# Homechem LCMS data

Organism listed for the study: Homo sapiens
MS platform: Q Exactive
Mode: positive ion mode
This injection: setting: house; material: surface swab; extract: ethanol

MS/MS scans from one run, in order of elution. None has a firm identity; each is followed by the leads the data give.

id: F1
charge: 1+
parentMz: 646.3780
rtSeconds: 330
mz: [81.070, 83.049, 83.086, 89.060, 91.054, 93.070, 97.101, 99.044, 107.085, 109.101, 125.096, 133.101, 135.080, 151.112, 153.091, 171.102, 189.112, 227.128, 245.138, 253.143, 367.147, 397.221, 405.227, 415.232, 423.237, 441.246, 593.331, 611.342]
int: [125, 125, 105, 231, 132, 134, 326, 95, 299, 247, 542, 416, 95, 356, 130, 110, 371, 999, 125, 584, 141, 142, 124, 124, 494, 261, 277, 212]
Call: Mass differences fit H2O + NH3 to 611.342. By mass alone: 151.112 C10H15O+, 133.101 C10H13+, 125.096 C8H13O+, 109.101 C8H13+, 107.085 C8H11+, 97.101 C7H13+, 93.070 C7H9+, 89.060 C4H9O2+. Formula candidates: C32H56NO12+ (95% of fragment height). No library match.

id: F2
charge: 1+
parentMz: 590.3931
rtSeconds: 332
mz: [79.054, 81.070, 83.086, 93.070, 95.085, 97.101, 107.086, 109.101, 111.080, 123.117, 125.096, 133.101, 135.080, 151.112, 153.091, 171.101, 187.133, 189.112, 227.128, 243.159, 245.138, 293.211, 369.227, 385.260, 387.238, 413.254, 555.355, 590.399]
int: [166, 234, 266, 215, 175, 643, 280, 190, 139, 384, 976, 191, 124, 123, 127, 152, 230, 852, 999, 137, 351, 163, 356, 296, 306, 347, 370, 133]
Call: Mass differences fit H2O + NH3 to 555.355. By mass alone: 133.101 C10H13+, 125.096 C8H13O+, 123.117 C9H15+, 107.086 C8H11+, 97.101 C7H13+, 93.070 C7H9+, 83.086 C6H11+, 81.070 C6H9+. Formula: undetermined. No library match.

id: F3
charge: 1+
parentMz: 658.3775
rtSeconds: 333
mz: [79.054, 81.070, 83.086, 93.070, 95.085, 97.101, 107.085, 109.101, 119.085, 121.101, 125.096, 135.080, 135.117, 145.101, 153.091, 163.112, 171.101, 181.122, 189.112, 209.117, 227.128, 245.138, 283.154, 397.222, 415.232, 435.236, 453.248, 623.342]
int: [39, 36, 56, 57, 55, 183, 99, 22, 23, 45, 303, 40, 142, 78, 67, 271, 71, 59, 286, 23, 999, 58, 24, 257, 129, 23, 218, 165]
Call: Mass differences fit H2O + NH3 to 623.342. C33H56NO12+; most likely C33H52O12 as [M+NH4]+. No structure assigned. This scan alone may not settle the call.

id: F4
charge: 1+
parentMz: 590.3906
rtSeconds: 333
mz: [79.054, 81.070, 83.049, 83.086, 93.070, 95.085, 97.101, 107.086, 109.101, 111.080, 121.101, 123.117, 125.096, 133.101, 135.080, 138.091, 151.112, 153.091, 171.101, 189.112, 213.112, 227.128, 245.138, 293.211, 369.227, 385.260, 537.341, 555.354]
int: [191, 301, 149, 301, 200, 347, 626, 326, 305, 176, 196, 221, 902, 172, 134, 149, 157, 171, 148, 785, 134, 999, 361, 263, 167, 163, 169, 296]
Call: Mass differences fit H2O + NH3 to 555.354. Formula candidates: C30H56NO10+ (100% of fragment height). If C30H56NO10+: assigned ions: 227.128 C12H19O4+, 189.112 C9H17O4+, 125.096 C8H13O+. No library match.

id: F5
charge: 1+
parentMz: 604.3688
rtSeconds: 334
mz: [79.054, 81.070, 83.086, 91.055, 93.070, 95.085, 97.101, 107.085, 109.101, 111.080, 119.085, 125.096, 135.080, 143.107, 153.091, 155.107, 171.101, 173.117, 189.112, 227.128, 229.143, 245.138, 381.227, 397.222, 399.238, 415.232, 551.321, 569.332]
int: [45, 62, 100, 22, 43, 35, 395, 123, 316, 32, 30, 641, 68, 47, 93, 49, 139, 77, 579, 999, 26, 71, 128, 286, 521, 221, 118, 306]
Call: Mass differences fit H2O + NH3 to 569.332. Assigned ions: 399.238 C21H35O7+, 227.128 C12H19O4+, 189.112 C9H17O4+, 125.096 C8H13O+. Best ion formula, uncertain: C30H54NO11+.

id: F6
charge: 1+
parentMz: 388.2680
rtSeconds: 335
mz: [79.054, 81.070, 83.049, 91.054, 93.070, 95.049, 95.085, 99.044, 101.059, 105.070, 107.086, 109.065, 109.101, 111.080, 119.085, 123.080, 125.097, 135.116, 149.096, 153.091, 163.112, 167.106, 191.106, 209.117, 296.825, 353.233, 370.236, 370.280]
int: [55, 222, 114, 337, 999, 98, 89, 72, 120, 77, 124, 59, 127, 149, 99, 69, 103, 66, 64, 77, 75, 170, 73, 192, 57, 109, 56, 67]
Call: Best ion formula, uncertain: C20H38NO6+. This scan alone may not settle the call.

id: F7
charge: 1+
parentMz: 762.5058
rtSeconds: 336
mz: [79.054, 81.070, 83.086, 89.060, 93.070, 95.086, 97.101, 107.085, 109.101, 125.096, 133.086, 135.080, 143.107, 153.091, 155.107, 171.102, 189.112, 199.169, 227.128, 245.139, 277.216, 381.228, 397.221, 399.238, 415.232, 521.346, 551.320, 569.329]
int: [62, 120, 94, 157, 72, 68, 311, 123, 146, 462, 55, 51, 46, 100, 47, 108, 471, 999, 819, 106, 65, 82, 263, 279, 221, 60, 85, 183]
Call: By mass alone: 171.102 C9H15O3+, 125.096 C8H13O+, 109.101 C8H13+, 107.085 C8H11+, 97.101 C7H13+, 89.060 C4H9O2+, 83.086 C6H11+, 81.070 C6H9+. Formula: undetermined. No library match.

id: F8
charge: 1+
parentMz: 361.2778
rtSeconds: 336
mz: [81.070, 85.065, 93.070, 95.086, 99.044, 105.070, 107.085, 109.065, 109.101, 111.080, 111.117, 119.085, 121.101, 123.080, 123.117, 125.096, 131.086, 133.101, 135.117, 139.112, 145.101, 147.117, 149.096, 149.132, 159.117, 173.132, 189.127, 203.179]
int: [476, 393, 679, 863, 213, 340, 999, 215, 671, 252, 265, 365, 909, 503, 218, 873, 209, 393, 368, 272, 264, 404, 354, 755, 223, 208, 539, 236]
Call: C19H38NO5+; most likely C19H34O5 as [M+NH4]+. No structure assigned. The selected precursor is its M+1 isotope peak.
